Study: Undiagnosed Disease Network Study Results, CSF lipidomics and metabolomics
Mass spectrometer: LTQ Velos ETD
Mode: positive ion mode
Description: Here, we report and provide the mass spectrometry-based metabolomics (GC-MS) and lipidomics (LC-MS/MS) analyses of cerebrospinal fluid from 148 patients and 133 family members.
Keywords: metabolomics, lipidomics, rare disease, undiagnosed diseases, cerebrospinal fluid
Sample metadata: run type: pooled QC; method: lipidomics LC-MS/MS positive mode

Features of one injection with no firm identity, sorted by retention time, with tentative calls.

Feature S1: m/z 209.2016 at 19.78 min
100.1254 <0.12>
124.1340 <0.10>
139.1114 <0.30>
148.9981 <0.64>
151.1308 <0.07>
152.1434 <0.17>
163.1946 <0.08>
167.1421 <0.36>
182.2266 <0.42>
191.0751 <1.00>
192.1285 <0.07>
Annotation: Composition C13H25N2+; not identified further. A better scan would help confirm this. Much of the strong signal is not assigned to this ion.

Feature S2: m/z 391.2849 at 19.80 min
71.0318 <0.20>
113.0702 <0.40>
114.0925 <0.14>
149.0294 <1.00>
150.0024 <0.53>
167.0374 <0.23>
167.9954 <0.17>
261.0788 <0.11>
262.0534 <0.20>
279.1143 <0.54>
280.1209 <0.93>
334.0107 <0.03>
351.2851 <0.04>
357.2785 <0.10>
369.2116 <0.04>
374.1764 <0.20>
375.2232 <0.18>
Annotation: Ion formula probably C24H39O4+. Much of the strong signal is not assigned to this ion.

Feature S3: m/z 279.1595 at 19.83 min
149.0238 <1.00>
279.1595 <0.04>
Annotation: Likely formula C16H22O4 ([M+H]+, ion C16H23O4+). Likely class: Benzene and substituted derivatives. (p = 0.82).
Assigned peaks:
149.0238 C8H5O3+
279.1595 precursor
Possible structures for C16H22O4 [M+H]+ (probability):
Dibutyl phthalate, CCCCOC(=O)c1ccccc1C(=O)OCCCC (0.35)
Diisobutyl phthalate, CC(C)COC(=O)c1ccccc1C(=O)OCC(C)C (0.07)
Octyl hydrogen phthalate, CCCCCCCCOC(=O)c1ccccc1C(=O)O (0.06)
other (0.52)

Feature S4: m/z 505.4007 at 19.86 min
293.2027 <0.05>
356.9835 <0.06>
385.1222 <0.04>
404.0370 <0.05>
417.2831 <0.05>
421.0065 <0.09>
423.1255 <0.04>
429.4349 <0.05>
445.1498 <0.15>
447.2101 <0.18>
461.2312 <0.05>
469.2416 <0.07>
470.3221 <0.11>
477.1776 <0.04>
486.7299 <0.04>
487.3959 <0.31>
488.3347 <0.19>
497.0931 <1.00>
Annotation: Ion formula probably C30H53N2O4+. A better scan would help confirm this. Much of the strong signal is not assigned to this ion.

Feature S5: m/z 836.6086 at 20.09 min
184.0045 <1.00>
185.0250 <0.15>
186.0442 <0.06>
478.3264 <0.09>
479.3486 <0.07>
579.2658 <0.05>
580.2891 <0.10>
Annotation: Ion formula probably C44H86NO13+. A better scan would help confirm this.

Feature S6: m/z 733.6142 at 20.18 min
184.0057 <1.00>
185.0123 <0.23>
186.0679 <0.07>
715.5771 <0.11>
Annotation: Ion formula probably C42H86O7P+. A better scan would help confirm this.

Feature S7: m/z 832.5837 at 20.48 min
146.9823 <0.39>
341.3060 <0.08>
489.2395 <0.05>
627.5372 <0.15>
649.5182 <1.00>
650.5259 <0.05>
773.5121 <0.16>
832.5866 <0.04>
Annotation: Tentatively the lipid PC 38:4 (C46H84NO8P, [M+Na]+). (p = 0.50).
Assigned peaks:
146.9823 C2H5NaO4P+
341.3060 C21H41O3+
489.2395 C25H39NaO6P+
627.5372 C41H71O4+
650.5259 C37H74NNaO4P+
773.5121 C43H75NaO8P+
832.5866 precursor

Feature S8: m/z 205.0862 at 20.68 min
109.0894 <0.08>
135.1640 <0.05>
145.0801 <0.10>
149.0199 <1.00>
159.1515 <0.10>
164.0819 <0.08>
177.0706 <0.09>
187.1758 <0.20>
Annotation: Composition C12H13O3+; not identified further. A better scan would help confirm this. Much of the strong signal is not assigned to this ion.

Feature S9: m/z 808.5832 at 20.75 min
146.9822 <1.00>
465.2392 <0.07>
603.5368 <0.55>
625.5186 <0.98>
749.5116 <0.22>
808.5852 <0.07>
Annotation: Ion formula probably C44H84NNaO8P+. Likely class: Glycerophospholipids. (p = 0.77).
Assigned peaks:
146.9822 C2H5NaO4P+
465.2392 C23H39NaO6P+
603.5368 C39H71O4+
749.5116 C41H75NaO8P+
808.5852 precursor

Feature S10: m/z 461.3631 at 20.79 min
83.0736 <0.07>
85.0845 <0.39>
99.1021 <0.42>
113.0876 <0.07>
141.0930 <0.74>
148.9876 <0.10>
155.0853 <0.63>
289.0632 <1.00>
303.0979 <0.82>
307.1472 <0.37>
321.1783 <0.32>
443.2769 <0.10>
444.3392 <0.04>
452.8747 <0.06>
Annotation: Composition C29H49O4+; not identified further. A better scan would help confirm this. Much of the strong signal is not assigned to this ion.

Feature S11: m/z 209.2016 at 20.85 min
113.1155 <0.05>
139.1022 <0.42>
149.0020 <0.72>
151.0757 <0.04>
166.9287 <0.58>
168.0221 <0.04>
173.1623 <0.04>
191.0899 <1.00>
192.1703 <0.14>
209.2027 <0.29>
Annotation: Composition C13H25N2+; not identified further. A better scan would help confirm this. Much of the strong signal is not assigned to this ion.

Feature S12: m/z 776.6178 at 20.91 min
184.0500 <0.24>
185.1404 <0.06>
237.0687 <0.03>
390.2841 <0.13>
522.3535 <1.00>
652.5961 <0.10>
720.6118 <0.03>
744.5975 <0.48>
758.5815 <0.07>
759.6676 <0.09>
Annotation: Composition C43H87NO8P+; not identified further. A better scan would help confirm this.

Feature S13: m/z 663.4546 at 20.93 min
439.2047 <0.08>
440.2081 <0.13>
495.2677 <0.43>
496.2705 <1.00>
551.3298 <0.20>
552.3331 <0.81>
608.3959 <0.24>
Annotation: [M+H]+ of C42H63O4P; best candidate, uncertain: Tris(2,4-di-tert-butylphenyl)phosphate, CC(C)(C)c1ccc(OP(=O)(Oc2ccc(C(C)(C)C)cc2C(C)(C)C)Oc2ccc(C(C)(C)C)cc2C(C)(C)C)c(C(C)(C)C)c1.

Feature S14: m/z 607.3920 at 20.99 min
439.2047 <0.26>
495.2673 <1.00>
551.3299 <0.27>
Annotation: Likely formula C38H55O4P ([M+H]+, ion C38H56O4P+). Likely class: Organic phosphoric acids and derivatives. (p = 0.88).
Assigned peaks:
439.2047 C26H32O4P+
495.2673 C30H40O4P+
551.3299 C34H48O4P+
Possible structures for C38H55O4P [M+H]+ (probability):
CC(C)(C)c1ccc(OP(=O)(Oc2ccc(C(C)(C)C)cc2C(C)(C)C)Oc2ccc(C(C)(C)C)cc2C(C)(C)C)cc1 (in silico) (0.16)
(2-tert-butylphenyl) bis(2,4-ditert-butylphenyl) phosphate, CC(C)(C)c1ccc(OP(=O)(Oc2ccccc2C(C)(C)C)Oc2ccc(C(C)(C)C)cc2C(C)(C)C)c(C(C)(C)C)c1 (0.04)
other (0.80)

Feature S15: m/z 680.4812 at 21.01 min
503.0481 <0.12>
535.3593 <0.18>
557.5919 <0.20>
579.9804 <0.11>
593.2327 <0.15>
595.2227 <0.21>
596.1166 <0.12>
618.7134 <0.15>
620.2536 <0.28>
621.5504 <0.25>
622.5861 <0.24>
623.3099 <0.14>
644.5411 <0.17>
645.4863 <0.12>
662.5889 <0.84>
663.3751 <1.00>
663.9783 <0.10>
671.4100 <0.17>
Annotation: Ion formula probably C42H67NO4P+. Another ion of the same compound would help confirm this.

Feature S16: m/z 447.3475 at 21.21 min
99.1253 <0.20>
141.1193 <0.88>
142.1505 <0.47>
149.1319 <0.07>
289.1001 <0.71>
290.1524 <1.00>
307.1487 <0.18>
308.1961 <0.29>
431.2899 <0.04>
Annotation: Ion formula probably C28H47O4+. Much of the strong signal is not assigned to this ion.

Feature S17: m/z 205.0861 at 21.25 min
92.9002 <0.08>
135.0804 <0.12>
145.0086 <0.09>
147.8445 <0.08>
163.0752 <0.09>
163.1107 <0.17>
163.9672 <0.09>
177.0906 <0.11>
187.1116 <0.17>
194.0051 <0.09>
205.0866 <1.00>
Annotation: Ion formula probably C12H13O3+.

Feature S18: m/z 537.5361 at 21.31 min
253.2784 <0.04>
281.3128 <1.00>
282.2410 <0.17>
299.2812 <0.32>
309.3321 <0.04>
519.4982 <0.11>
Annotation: Ion formula probably C34H69N2O2+. A better scan would help confirm this.

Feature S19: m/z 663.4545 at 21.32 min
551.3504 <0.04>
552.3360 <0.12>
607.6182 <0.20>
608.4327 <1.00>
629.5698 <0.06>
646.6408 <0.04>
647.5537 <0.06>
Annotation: Composition C42H64O4P+; not identified further. A better scan would help confirm this.

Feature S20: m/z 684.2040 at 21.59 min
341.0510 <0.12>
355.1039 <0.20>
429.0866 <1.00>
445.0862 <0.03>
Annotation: Likely siloxane background ion. A better scan would help confirm this. (p = 0.93)

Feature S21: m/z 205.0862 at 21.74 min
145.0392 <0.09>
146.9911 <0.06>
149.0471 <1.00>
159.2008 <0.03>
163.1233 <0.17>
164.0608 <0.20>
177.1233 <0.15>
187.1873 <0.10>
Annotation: Ion formula probably C12H13O3+. A better scan would help confirm this. Much of the strong signal is not assigned to this ion.

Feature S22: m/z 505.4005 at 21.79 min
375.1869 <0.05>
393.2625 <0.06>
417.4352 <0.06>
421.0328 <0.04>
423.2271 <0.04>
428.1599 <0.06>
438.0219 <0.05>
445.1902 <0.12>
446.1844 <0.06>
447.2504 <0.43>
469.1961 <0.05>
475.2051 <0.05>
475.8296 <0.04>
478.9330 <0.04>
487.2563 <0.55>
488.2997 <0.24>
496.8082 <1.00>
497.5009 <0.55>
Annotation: Ion formula probably C30H53N2O4+. A better scan would help confirm this. Much of the strong signal is not assigned to this ion.

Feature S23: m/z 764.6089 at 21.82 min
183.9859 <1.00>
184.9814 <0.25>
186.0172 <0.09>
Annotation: Ion formula probably C42H85NO8P+. What was isolated is the M+2 isotope of that ion.

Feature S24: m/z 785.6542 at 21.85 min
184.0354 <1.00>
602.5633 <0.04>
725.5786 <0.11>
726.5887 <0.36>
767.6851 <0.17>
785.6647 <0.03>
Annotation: Ion formula probably C45H90N2O6P+. A better scan would help confirm this.

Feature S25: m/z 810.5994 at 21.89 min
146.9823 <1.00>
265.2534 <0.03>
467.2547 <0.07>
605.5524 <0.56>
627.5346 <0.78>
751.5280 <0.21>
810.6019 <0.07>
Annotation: Composition C44H86NNaO8P+; not identified further. A better scan would help confirm this. (p = 0.92).
Assigned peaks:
146.9823 C2H5NaO4P+
467.2547 C23H41NaO6P+
605.5524 C39H73O4+
751.5280 C41H77NaO8P+
810.6019 precursor
